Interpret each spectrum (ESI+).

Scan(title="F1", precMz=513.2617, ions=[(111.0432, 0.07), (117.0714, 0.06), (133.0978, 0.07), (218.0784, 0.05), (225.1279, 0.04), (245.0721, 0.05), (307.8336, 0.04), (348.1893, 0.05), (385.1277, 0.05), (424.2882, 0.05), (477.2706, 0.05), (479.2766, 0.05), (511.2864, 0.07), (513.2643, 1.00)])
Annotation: Ion formula probably C24H42NaO10+. Another ion of the same compound would help confirm this. Retention 4.6 min.

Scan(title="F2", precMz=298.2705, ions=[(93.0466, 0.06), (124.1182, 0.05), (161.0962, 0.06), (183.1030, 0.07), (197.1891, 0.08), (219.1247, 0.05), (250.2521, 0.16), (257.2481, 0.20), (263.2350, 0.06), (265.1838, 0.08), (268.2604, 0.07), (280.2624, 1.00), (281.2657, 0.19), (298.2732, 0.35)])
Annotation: Ion formula probably C18H36NO2+. A better scan would help confirm this. Retention 4.7 min.
Annotated peaks: 197.1891: C13H25O+ loss of C5H11NO; 250.2521: C17H32N+ loss of CH4O2; 257.2481: C16H33O2+ loss of C2H3N; 263.2350: C18H31O+ loss of H2O + NH3; 268.2604: C17H34NO+ loss of CH2O; 280.2624: C18H34NO+ loss of H2O; 298.2732: C18H36NO2+ precursor

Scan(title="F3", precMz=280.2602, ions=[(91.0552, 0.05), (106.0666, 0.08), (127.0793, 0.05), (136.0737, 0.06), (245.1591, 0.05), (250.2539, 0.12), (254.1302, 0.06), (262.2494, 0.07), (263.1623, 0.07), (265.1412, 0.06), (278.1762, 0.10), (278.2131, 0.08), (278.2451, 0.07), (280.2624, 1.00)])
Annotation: Ion formula probably C18H34NO+. A better scan would help confirm this. Retention 4.7 min.

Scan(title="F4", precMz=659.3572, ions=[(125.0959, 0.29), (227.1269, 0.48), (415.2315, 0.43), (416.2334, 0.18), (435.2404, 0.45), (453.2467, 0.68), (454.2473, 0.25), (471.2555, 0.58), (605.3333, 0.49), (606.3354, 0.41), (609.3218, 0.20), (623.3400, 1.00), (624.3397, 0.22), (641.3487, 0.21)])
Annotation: Ion formula probably C33H55O13+. A better scan would help confirm this. Retention 5.1 min.
Annotated peaks: 125.0959: C8H13O+; 227.1269: C12H19O4+; 415.2315: C21H35O8+; 435.2404: C24H35O7+; 453.2467: C24H37O8+; 471.2555: C24H39O9+ loss of C9H16O4; 605.3333: C33H49O10+ loss of 3 H2O; 609.3218: C32H49O11+ loss of CH6O2; 623.3400: C33H51O11+ loss of 2 H2O; 641.3487: C33H53O12+ loss of H2O

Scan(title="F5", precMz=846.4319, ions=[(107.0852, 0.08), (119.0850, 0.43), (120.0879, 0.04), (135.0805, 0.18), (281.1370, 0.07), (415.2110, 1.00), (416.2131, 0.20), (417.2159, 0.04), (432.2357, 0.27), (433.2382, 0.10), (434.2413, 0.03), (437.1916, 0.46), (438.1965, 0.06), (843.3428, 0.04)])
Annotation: Ion formula probably C48H64NO12+. Another ion of the same compound would help confirm this. Retention 5.2 min.
Annotated peaks: 107.0852: C8H11+; 119.0850: C9H11+; 135.0805: C9H11O+; 281.1370: C15H21O5+; 432.2357: C24H34NO6+

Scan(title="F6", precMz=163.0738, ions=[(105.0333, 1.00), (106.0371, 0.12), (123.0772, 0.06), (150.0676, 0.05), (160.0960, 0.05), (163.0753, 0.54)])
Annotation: Ion formula probably C10H11O2+. Retention 5.2 min.
Structure candidates for C10H10O2 [M+H]+, most likely first: Allyl benzoate, C=CCOC(=O)c1ccccc1 (18%); something else (82%)
Annotated peaks: 105.0333: C7H5O+ loss of C3H6O; 163.0753: C10H11O2+ precursor

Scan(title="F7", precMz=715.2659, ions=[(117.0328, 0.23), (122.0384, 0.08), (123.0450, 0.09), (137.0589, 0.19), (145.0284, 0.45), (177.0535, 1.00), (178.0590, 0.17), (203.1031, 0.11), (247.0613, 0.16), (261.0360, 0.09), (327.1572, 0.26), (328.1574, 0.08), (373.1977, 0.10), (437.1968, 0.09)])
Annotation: [M+H]+ of C40H42O12; best candidate, uncertain: COc1cc(C=CC(=O)OCC(Cc2ccc(O)c(OC)c2)C(COC(=O)C=Cc2ccc(O)c(OC)c2)Cc2ccc(O)c(OC)c2)ccc1O. A better scan would help confirm this. Retention 5.2 min.
Structure candidates for C40H42O12 [M+H]+, most likely first: COc1cc(C=CC(=O)OCC(Cc2ccc(O)c(OC)c2)C(COC(=O)C=Cc2ccc(O)c(OC)c2)Cc2ccc(O)c(OC)c2)ccc1O (61%); COc1ccc(C=CC(=O)OCC(Cc2ccc(O)c(OC)c2)C(COC(=O)C=Cc2ccc(O)c(OC)c2)Cc2ccc(O)c(OC)c2)cc1O (4%); something else (35%)
Annotated peaks: 117.0328: C8H5O+; 123.0450: C7H7O2+; 137.0589: C8H9O2+; 145.0284: C9H5O2+; 177.0535: C10H9O3+; 203.1031: C13H15O2+; 247.0613: C13H11O5+; 261.0360: C13H9O6+; 327.1572: C20H23O4+; 373.1977: C22H29O5+

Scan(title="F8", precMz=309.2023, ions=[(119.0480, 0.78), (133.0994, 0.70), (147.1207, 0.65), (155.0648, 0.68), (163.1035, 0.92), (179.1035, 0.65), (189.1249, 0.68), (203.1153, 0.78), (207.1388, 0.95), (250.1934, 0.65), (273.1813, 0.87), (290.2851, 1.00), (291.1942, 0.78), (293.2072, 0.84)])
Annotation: Ion formula probably C18H29O4+. A better scan would help confirm this. Retention 5.2 min.

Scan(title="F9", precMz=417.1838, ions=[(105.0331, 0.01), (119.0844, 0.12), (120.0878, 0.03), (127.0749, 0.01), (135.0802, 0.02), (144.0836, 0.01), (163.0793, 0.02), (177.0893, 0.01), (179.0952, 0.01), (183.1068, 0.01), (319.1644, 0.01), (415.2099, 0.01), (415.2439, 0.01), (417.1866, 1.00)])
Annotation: Ion formula probably C21H30NaO7+. A better scan would help confirm this. Retention 5.3 min.
Annotated peaks: 105.0331: C7H5O+; 119.0844: C9H11+; 127.0749: C7H11O2+; 135.0802: C9H11O+; 417.1866: C21H30NaO7+ precursor

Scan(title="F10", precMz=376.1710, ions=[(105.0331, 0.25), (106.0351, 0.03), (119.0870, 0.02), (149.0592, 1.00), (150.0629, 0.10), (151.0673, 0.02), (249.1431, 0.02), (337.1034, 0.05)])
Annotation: [M+NH4]+ of C20H22O6, probably Triethylene glycol dibenzoate, O=C(OCCOCCOCCOC(=O)c1ccccc1)c1ccccc1. A better scan would help confirm this. Retention 5.4 min.
Structure candidates for C20H22O6 [M+NH4]+, most likely first: Triethylene glycol dibenzoate, O=C(OCCOCCOCCOC(=O)c1ccccc1)c1ccccc1 (76%); something else (24%)
Annotated peaks: 105.0331: C7H5O+ benzoyl; 149.0592: C9H9O2+

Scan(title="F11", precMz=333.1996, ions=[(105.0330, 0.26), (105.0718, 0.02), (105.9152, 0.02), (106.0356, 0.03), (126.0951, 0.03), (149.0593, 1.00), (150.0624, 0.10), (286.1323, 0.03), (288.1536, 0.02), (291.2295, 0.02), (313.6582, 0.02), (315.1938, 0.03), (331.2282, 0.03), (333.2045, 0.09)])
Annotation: Ion formula probably C18H30NaO4+. Another ion of the same compound would help confirm this. Retention 5.6 min.
Annotated peaks: 105.0330: C7H5O+; 149.0593: C9H9O2+ loss of C9H21NaO2; 333.2045: C18H30NaO4+ precursor

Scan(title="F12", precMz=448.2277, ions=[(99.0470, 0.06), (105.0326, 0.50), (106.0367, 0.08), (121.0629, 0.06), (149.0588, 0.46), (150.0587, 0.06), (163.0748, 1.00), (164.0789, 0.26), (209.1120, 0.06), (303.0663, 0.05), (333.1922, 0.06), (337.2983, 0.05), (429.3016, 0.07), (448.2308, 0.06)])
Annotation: Ion formula probably C24H34NO7+. A better scan would help confirm this. Retention 6.0 min.
Structure candidates for C24H30O7 [M+NH4]+, most likely first: CC(COCCOCCOCC(C)OC(=O)c1ccccc1)OC(=O)c1ccccc1 (27%); something else (73%)
Annotated peaks: 105.0326: C7H5O+; 121.0629: C8H9O+; 149.0588: C9H9O2+; 163.0748: C10H11O2+; 448.2308: C24H34NO7+ precursor

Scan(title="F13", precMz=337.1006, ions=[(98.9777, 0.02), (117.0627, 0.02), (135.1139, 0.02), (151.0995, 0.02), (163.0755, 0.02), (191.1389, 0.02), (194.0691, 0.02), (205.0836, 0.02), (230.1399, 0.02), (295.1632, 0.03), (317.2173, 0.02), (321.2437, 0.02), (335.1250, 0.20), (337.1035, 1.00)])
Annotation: Ion formula probably C18H18NaO5+. Another ion of the same compound would help confirm this. Retention 6.2 min.

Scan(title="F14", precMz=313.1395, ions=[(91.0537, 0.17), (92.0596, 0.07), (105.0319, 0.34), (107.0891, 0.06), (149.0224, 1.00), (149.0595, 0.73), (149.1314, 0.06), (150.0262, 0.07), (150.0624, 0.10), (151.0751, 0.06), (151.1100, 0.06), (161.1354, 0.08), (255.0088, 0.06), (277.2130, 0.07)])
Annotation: Ion formula probably C19H21O4+. A better scan would help confirm this. Retention 6.2 min.
Annotated peaks: 91.0537: C7H7+; 105.0319: C7H5O+; 149.0224: C8H5O3+ loss of C11H16O; 149.0595: C9H9O2+ loss of C10H12O2; 149.1314: C11H17+ loss of C8H4O4; 151.0751: C9H11O2+ loss of C10H10O2; 151.1100: C10H15O+ loss of C9H6O3

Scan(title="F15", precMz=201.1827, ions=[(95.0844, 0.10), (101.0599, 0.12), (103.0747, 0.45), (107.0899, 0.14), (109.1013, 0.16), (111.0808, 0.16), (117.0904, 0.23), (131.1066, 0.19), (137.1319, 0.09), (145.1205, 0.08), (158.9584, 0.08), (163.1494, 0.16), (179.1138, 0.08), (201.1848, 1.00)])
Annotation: Ion formula probably C12H25O2+. A better scan would help confirm this. Retention 6.3 min.

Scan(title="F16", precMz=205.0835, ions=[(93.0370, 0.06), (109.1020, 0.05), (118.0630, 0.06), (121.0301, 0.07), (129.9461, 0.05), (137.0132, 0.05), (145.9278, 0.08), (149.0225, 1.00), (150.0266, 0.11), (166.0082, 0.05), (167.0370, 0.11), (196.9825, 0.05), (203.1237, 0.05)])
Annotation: Ion formula probably C12H13O3+. A better scan would help confirm this. Retention 6.3 min.
Structure candidates for C12H14O4 [M+H-H2O]+, most likely first: Monobutyl phthalate, CCCCOC(=O)c1ccccc1C(=O)O (30%); something else (70%)
Annotated peaks: 149.0225: C8H5O3+ loss of C4H8

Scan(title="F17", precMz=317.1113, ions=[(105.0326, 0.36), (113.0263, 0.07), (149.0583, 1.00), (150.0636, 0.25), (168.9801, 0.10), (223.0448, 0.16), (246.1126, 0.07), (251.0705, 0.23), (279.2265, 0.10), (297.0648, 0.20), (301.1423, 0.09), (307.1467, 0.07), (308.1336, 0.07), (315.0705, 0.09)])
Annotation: Ion formula probably C15H22ClO5+. A better scan would help confirm this. Retention 6.3 min.
Structure candidates for C15H21ClO5 [M+H]+, most likely first: 2-[2-[2-(2-chloroethoxy)ethoxy]ethoxy]ethyl benzoate, O=C(OCCOCCOCCOCCCl)c1ccccc1 (in silico) (11%); something else (89%)
Annotated peaks: 105.0326: C7H5O+; 149.0583: C9H9O2+ loss of C6H13ClO3

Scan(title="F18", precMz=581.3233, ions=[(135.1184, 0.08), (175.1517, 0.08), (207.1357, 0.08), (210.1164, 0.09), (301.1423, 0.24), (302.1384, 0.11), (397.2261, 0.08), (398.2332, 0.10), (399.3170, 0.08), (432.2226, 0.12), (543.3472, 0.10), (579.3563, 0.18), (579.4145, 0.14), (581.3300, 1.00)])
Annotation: Ion formula probably C29H50NaO10+. Retention 6.3 min.
Annotated peaks: 399.3170: C25H44NaO2+ loss of C4H6O8; 581.3300: C29H50NaO10+ precursor

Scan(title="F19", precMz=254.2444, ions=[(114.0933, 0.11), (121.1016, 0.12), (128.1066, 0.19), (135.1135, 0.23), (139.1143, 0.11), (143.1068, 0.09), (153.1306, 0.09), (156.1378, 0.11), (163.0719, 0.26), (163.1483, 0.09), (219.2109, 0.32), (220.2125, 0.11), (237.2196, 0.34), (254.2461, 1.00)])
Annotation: Tentatively the lipid FA 16:1 amide (C16H31NO, [M+H]+). Retention 6.5 min.
Annotated peaks: 121.1016: C9H13+ loss of C7H19NO; 128.1066: C7H14NO+ loss of C9H18; 156.1378: C9H18NO+ loss of C7H14; 219.2109: C16H27+ loss of H2O + NH3; 237.2196: C16H29O+ loss of NH3; 254.2461: C16H32NO+ precursor

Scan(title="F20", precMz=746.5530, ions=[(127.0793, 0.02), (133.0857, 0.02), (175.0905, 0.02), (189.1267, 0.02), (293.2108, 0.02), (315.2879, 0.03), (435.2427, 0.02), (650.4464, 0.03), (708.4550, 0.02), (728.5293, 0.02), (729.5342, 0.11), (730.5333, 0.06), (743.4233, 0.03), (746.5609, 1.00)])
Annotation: Ion formula probably C37H80NO13+. A better scan would help confirm this. Retention 6.6 min.
Annotated peaks: 133.0857: C6H13O3+; 189.1267: C13H17O+; 293.2108: C18H29O3+; 315.2879: C19H39O3+; 729.5342: C37H77O13+ loss of NH3; 730.5333: C36H76NO13+ loss of CH4; 746.5609: C37H80NO13+ precursor

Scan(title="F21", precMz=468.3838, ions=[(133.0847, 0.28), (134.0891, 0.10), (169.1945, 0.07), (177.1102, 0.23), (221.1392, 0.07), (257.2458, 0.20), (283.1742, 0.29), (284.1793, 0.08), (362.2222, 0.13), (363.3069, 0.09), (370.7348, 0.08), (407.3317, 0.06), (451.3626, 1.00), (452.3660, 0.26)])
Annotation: [M+NH4]+ of C24H50O7; a weak lead is Hexaethylene glycol monododecyl ether, CCCCCCCCCCCCOCCOCCOCCOCCOCCOCCO or something close to it. Retention 6.7 min.
Structure candidates for C24H50O7 [M+NH4]+, most likely first: Hexaethylene glycol monododecyl ether, CCCCCCCCCCCCOCCOCCOCCOCCOCCOCCO (37%); something else (63%)
Annotated peaks: 169.1945: C12H25+; 257.2458: C16H33O2+; 283.1742: C12H27O7+ loss of C12H27N; 363.3069: C20H43O5+ loss of C4H11NO2; 407.3317: C22H47O6+ loss of C2H7NO; 451.3626: C24H51O7+ loss of NH3

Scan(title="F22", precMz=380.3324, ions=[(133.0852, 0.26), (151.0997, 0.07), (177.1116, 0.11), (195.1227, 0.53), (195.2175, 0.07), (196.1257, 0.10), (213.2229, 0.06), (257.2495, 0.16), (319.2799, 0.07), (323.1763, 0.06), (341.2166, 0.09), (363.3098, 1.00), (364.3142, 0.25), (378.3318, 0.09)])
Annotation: [M+NH4]+ of C20H42O5; probably 3,6,9,12-Tetraoxatetracosan-1-ol, CCCCCCCCCCCCOCCOCCOCCOCCO or a near isomer. A better scan would help confirm this. Retention 6.7 min.
Structure candidates for C20H42O5 [M+NH4]+, most likely first: 3,6,9,12-Tetraoxatetracosan-1-ol, CCCCCCCCCCCCOCCOCCOCCOCCO (72%); something else (28%)
Annotated peaks: 195.1227: C8H19O5+ loss of C12H27N; 319.2799: C18H39O4+ loss of C2H7NO; 363.3098: C20H43O5+ loss of NH3

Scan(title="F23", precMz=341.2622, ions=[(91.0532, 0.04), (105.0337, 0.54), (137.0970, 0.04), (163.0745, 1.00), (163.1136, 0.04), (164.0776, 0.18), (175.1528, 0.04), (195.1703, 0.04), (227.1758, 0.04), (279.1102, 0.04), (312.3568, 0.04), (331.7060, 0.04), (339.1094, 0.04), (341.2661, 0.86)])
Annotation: Ion formula probably C18H38NaO4+. Another ion of the same compound would help confirm this. Retention 6.7 min.

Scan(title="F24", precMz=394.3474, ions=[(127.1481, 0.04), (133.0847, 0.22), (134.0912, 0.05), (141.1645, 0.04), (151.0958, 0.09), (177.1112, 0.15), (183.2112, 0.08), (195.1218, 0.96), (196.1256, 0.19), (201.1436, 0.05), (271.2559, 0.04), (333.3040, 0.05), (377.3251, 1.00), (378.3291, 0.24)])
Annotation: Ion formula probably C21H48NO5+. Retention 6.7 min.
Structure candidates for C21H44O5 [M+NH4]+, most likely first: 2-[2-[2-(2-tridecoxyethoxy)ethoxy]ethoxy]ethanol, CCCCCCCCCCCCCOCCOCCOCCOCCO (11%); something else (89%)
Annotated peaks: 127.1481: C9H19+; 141.1645: C10H21+; 151.0958: C6H15O4+; 183.2112: C13H27+; 195.1218: C8H19O5+ loss of C13H29N; 377.3251: C21H45O5+ loss of NH3

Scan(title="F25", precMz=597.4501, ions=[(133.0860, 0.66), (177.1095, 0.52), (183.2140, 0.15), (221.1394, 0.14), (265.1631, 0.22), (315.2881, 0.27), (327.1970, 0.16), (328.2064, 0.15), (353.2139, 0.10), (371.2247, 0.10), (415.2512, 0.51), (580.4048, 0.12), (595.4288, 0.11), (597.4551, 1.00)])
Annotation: Likely formula C31H64O10 ([M+H]+, ion C31H65O10+). Retention 6.8 min.
Structure candidates for C31H64O10 [M+H]+, most likely first: CCCCCCCCCCCCCOCCOCCOCCOCCOCCOCCOCCOCCOCCO (15%); CC(C)CCCCCCCCCCOCCOCCOCCOCCOCCOCCOCCOCCOCCO (5%); something else (80%)
Annotated peaks: 133.0860: C6H13O3+; 177.1095: C8H17O4+; 221.1394: C10H21O5+; 265.1631: C12H25O6+; 315.2881: C19H39O3+; 353.2139: C16H33O8+; 371.2247: C16H35O9+; 415.2512: C18H39O10+ loss of C13H26; 597.4551: C31H65O10+ precursor

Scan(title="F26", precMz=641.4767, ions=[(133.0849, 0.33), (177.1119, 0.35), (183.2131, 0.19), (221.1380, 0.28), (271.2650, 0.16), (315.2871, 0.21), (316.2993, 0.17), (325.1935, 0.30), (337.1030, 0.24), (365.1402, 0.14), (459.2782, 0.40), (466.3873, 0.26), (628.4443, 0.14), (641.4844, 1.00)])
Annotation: Ion formula probably C33H69O11+. A better scan would help confirm this. Retention 6.8 min.

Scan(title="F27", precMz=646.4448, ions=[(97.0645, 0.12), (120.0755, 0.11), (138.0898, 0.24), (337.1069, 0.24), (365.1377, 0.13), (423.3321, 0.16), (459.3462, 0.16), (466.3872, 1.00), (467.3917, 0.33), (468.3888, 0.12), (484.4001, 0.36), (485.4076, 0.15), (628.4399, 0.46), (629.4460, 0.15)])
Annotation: Tentatively the lipid HexCer 28:2;O4 (C34H63NO10, [M+H]+). A better scan would help confirm this. Retention 6.9 min.
Annotated peaks: 97.0645: C6H9O+; 138.0898: C8H12NO+; 466.3872: C28H52NO4+ loss of C6H12O6; 484.4001: C28H54NO5+ loss of C6H10O5; 628.4399: C34H62NO9+ loss of H2O

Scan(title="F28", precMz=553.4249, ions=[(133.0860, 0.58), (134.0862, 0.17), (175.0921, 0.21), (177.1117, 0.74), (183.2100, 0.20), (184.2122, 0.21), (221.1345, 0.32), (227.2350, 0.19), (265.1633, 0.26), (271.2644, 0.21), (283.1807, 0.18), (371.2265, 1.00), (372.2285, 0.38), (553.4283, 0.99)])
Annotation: Ion formula probably C29H61O9+. A better scan would help confirm this. Retention 6.9 min.
Annotated peaks: 133.0860: C6H13O3+; 177.1117: C8H17O4+; 183.2100: C13H27+; 221.1345: C10H21O5+; 227.2350: C15H31O+; 265.1633: C12H25O6+; 271.2644: C17H35O2+; 371.2265: C16H35O9+ loss of C13H26; 553.4283: C29H61O9+ precursor

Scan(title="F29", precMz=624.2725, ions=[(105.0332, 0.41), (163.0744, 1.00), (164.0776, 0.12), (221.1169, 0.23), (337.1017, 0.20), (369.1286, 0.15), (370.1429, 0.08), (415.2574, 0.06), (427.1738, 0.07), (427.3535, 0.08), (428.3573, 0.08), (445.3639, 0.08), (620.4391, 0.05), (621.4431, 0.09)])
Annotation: Likely formula C34H38O10 ([M+NH4]+, ion C34H42NO10+). A better scan would help confirm this. Retention 6.9 min.
Annotated peaks: 105.0332: C7H5O+; 163.0744: C10H11O2+; 221.1169: C13H17O3+; 369.1286: C21H21O6+; 370.1429: C24H20NO3+; 415.2574: C29H35O2+; 427.1738: C24H27O7+ loss of C10H15NO3

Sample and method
Organism: Homo sapiens
Instrument: maXis
Preparation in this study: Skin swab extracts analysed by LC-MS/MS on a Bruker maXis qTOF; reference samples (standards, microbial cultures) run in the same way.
Material: skin swab
Project: Topobiographical molecular analysis of human skin
Accession: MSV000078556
